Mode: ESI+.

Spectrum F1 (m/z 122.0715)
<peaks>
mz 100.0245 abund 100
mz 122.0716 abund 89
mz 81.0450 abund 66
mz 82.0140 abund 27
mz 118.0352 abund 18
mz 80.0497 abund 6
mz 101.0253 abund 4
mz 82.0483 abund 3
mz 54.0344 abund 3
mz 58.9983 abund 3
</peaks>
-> Composition C6H8N3+; not identified further. This scan alone may not settle the call. RT 13 s.

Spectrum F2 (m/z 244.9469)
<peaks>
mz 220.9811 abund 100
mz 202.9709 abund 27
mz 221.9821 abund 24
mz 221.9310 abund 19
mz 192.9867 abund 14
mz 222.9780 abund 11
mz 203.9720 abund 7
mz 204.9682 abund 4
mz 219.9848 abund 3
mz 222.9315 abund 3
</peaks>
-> Reads as inorganic or metal-containing ion. RT 12 s.

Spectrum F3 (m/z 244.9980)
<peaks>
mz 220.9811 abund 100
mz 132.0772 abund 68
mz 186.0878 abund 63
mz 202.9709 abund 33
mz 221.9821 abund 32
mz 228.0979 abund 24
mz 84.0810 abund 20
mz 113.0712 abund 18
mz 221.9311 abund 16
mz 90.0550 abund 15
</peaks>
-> Not annotated. RT 15 s.
